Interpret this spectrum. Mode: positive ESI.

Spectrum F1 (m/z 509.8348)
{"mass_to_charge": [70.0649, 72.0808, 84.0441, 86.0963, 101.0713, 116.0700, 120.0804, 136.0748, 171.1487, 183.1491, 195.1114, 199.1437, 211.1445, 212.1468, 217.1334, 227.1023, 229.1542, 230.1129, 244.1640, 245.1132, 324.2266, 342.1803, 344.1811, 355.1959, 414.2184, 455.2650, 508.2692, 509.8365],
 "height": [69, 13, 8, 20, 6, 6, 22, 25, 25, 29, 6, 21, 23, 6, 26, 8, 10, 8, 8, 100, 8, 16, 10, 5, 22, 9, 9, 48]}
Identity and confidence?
By mass alone: 171.1487 C9H19N2O+, 116.0700 C5H10NO2+, 101.0713 C4H9N2O+, 86.0963 C5H12N+, 84.0441 C4H6NO+, 72.0808 C4H10N+, 70.0649 C4H8N+. Possible markers: 86.0963 (leucine or isoleucine immonium), 70.0649 (proline immonium). Retention 5.7 min.

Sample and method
Species: Burkholderia
Acquired on: impact
Time: 48 h
Extract: solid-phase extraction
Strain: Burkholderia multivorans CF-2
Medium: LB
Study: Burkholderia trimethoprim LB
